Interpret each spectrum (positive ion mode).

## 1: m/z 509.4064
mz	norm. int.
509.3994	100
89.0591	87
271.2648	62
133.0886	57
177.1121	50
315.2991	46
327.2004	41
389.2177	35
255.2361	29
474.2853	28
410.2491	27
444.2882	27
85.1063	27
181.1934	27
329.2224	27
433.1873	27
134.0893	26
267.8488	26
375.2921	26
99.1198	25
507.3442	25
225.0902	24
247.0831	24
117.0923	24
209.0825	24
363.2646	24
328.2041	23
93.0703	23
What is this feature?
Ion formula probably C27H57O8+. A better scan would help confirm this. Retention 423 s.

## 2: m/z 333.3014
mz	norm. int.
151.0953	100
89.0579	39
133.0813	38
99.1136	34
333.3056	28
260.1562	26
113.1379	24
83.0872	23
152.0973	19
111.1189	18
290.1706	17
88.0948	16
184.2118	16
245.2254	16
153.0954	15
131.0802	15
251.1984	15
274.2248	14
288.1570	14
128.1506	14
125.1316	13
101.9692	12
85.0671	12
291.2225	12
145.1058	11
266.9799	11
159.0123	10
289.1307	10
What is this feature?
Ion formula probably C19H41O4+. Some main peaks are unassigned, so the spectrum may be mixed. Retention 429 s.

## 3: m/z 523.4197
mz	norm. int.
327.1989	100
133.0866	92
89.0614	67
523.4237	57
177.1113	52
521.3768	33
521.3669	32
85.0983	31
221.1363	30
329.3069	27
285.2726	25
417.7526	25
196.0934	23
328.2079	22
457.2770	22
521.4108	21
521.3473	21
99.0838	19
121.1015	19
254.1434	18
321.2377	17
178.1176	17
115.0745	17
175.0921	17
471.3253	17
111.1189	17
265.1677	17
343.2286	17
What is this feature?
Ion formula probably C28H59O8+. Retention 444 s.

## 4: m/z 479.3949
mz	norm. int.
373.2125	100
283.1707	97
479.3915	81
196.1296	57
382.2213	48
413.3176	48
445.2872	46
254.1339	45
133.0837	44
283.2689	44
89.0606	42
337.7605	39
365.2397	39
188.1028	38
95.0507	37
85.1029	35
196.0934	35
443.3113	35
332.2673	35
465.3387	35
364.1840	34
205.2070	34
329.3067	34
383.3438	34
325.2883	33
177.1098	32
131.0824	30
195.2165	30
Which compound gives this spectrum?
Ion formula probably C26H55O7+. A better scan would help confirm this. Some main peaks are unassigned, so the spectrum may be mixed. Retention 449 s.

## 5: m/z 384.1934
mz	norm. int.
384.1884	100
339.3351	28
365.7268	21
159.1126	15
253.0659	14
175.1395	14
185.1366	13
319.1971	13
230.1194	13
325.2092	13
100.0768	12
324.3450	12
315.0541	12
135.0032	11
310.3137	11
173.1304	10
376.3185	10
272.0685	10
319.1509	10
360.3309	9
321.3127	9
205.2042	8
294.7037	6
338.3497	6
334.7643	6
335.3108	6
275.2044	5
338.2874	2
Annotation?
Ion formula probably C24H27NNaO2+. This ion alone may not settle the call. Retention 450 s.

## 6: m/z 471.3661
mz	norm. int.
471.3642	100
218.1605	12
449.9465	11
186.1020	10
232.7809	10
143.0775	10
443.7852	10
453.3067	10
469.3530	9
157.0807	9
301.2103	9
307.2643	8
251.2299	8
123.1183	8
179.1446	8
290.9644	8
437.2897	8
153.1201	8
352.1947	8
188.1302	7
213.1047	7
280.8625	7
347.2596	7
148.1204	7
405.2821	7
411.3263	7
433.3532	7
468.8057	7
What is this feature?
Ion formula probably C27H51O6+. A better scan would help confirm this. Retention 465 s.

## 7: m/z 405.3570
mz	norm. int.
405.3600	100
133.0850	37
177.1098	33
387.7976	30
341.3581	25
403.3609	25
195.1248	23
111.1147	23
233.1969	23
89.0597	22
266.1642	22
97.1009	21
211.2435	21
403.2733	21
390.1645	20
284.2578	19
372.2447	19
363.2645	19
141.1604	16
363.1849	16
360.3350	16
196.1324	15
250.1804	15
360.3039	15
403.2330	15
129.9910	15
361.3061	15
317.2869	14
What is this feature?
Ion formula probably C23H49O5+. A better scan would help confirm this. Some main peaks are unassigned, so the spectrum may be mixed. Retention 474 s.

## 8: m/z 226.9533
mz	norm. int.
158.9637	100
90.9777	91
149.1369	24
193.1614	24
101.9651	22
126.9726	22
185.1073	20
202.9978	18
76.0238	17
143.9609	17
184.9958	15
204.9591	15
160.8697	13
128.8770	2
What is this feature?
Reads as inorganic or metal-containing ion. A better scan would help confirm this. Estimated probability 0.75. Retention 486 s.

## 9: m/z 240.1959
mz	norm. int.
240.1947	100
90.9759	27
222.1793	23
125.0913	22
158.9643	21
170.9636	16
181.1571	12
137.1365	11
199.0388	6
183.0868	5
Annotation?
Ion formula probably C14H26NO2+. A better scan would help confirm this. Retention 499 s.

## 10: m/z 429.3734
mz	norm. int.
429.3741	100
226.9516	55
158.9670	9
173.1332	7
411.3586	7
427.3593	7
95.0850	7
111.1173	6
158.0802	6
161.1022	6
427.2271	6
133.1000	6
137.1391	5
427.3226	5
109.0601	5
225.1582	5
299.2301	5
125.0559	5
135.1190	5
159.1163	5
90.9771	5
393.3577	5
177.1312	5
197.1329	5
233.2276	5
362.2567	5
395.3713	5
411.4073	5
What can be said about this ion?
Ion formula probably C29H49O2+. Retention 541 s.

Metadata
Source: Homo sapiens
Mass spectrometer: maXis
Time: 4 months after first collection (Time2)
Extract: ethanol-water (1:1)
Material: phone surface swab
Method: maXis Impact, ESI positive
Study: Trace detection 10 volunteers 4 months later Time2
